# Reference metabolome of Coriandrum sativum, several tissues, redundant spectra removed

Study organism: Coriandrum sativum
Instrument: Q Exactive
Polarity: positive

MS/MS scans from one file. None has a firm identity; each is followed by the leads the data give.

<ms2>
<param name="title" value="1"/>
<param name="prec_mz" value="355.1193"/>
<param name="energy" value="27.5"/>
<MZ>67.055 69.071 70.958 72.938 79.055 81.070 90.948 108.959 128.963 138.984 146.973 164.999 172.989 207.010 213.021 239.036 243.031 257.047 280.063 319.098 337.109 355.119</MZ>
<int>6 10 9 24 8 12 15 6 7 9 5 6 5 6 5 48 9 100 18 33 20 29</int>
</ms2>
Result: Mass differences fit H2O to 337.109, 2 H2O to 319.098. Fragments with one fitting formula: 81.070 C6H9+, 79.055 C6H7+, 69.071 C5H9+, 67.055 C5H7+.

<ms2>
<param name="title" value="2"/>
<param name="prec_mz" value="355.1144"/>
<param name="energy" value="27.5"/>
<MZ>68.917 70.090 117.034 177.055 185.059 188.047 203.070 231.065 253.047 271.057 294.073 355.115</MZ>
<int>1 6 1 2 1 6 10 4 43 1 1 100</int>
<assignment>"" "" "" "C10H9O3+ (C8H11NaO3 lost)" "" "C11H8O3+•" "C12H11O3+ (C6H9NaO3 lost)" "C13H11O4+ (C5H9NaO2 lost)" "C13H10NaO4+ (C5H10O2 lost)" "" "" "precursor"</assignment>
</ms2>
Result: Best ion formula, uncertain: C18H20NaO6+.

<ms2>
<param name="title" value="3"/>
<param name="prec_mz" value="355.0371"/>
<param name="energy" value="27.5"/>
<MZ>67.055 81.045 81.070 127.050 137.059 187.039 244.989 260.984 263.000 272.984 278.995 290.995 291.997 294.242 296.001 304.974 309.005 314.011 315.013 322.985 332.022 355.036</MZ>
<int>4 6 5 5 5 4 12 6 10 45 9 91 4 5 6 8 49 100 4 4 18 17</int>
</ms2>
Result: Fragments with one fitting formula: 81.070 C6H9+, 81.045 C4H5N2+.

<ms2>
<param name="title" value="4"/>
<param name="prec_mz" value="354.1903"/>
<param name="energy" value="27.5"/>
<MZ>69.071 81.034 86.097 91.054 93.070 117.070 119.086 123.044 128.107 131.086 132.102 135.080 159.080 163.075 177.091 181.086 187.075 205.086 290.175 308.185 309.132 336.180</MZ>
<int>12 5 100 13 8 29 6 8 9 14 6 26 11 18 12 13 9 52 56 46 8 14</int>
<assignment>"C5H9+" "C5H5O+" "C5H12N+" "C7H7+" "C7H9+" "C9H9+" "C9H11+" "C7H7O2+" "C7H14NO+" "C10H11+" "C6H14NO2+" "C9H11O+" "C11H11O+ (C7H17NO5 lost)" "C10H11O2+ (C8H17NO4 lost)" "C11H13O2+ (C7H15NO4 lost)" "C10H13O3+ (C8H15NO3 lost)" "C12H11O2+ (C6H17NO4 lost)" "C12H13O3+ (C6H15NO3 lost)" "C17H24NO3+ (CH2O2 + H2O lost)" "C17H26NO4+ (CH2O2 lost)" "" "C18H26NO5+ (H2O lost)"</assignment>
</ms2>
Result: [M+H]+ of C18H27NO6; a weak lead is CCC(C)C(NC(=O)CC1CCC(=O)C1CC=CCC(=O)O)C(=O)O or something close to it.
Possible structures for C18H27NO6 [M+H]+ (probability): 0.38 CCC(C)C(NC(=O)CC1CCC(=O)C1CC=CCC(=O)O)C(=O)O | 0.62 not listed

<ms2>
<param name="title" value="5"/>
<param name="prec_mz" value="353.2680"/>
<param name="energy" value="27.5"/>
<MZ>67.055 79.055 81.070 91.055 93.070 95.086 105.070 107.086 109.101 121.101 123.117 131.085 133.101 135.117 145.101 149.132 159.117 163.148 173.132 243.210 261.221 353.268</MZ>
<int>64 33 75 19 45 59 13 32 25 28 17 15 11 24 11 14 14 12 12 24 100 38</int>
<assignment>"C5H7+" "C6H7+" "C6H9+" "C7H7+" "C7H9+" "C7H11+" "C8H9+" "C8H11+" "C8H13+" "C9H13+" "C9H15+" "C10H11+" "C10H13+" "C10H15+" "C11H13+" "C11H17+" "C12H15+ (C9H22O4 lost)" "C12H19+ (C9H18O4 lost)" "C13H17+ (C8H20O4 lost)" "C18H27+ (C3H10O4 lost)" "C18H29O+ (C3H8O3 lost)" "precursor"</assignment>
</ms2>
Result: A weak lead: MG 18:3, C21H36O4, [M+H]+.

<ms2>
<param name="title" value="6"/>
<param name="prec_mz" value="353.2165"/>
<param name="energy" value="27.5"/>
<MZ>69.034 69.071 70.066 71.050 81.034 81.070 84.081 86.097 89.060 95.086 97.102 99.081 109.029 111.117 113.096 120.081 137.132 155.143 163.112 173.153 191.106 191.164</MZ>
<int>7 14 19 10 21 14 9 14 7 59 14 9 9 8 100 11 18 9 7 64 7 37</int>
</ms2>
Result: Mass differences fit C6H10O5 to 191.164, C6H12O6 to 173.153. Fragments with one fitting formula: 155.143 C10H19O+, 137.132 C10H17+, 120.081 C8H10N+, 113.096 C7H13O+, 111.117 C8H15+, 109.029 C6H5O2+, 99.081 C6H11O+, 97.102 C7H13+, 95.086 C7H11+, 89.060 C4H9O2+, 86.097 C5H12N+, 84.081 C5H10N+, 81.070 C6H9+, 81.034 C5H5O+, 71.050 C4H7O+, 70.066 C4H8N+, 69.071 C5H9+, 69.034 C4H5O+. Commonly read as 70.066 (proline immonium), though other structures fit.

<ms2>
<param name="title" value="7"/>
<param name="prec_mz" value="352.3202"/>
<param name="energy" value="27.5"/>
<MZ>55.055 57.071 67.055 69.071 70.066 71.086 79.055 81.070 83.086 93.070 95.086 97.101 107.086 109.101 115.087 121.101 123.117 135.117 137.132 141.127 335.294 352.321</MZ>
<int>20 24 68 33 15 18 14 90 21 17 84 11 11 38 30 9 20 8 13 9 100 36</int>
<assignment>"C4H7+" "C4H9+" "C5H7+" "C5H9+" "" "C5H11+" "C6H7+" "C6H9+" "C6H11+" "C7H9+" "C7H11+" "C7H13+" "C8H11+" "C8H13+" "" "C9H13+" "C9H15+" "C10H15+" "C10H17+" "C9H17O+" "C22H39O2+ (NH3 lost)" "precursor"</assignment>
</ms2>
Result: A weak lead: FA 22:3, C22H38O2, [M+NH4]+.

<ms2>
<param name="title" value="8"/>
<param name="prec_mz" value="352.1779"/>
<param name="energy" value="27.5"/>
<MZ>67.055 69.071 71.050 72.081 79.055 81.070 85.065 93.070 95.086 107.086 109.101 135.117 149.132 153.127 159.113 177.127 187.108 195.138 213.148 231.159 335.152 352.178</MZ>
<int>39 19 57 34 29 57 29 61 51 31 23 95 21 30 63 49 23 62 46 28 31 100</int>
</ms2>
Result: Mass differences fit NH3 to 335.152. Candidate ion formulas, none certain: C18H27ClN3O2+ 0.52; C17H27N3O3P+ 0.12. If right, neutral C18H26ClN3O2, [M+H]+. Assuming C18H27ClN3O2+: assigned ions: 335.152 C18H24ClN2O2+, 195.138 C12H19O2+, 177.127 C12H17O+, 159.113 C7H15N2O2+, 153.127 C10H17O+, 149.132 C11H17+, 135.117 C10H15+, 109.101 C8H13+, 107.086 C8H11+, 95.086 C7H11+, 93.070 C7H9+, 85.065 C5H9O+, 81.070 C6H9+, 79.055 C6H7+, 72.081 C4H10N+, 71.050 C4H7O+, 69.071 C5H9+, 67.055 C5H7+.
